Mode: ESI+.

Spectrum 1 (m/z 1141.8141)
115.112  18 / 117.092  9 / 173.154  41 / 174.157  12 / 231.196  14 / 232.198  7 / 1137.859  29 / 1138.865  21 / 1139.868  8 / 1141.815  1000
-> Fragments with one fitting formula: 117.092 C6H13O2+, 115.112 C7H15O+. Retention 8.3 min.

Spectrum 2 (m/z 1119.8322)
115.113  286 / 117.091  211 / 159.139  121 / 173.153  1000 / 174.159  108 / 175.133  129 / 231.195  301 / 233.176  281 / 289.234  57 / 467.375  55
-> Fragments with one fitting formula: 159.139 C9H19O2+, 115.113 C7H15O+. Retention 8.4 min.

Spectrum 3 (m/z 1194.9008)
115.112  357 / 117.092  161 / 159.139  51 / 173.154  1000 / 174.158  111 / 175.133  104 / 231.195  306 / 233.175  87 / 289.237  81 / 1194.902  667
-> Fragments with one fitting formula: 159.139 C9H19O2+, 117.092 C6H13O2+. Retention 8.5 min.

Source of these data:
Source: Homo sapiens
Instrument: maXis
Treatment: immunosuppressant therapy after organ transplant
Material: axilla skin swab
Method: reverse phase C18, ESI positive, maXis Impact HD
Side: Right
Extract: methanol 100%
Clinical group: transplant recipients, chronic illness
Time: lab visit
Study: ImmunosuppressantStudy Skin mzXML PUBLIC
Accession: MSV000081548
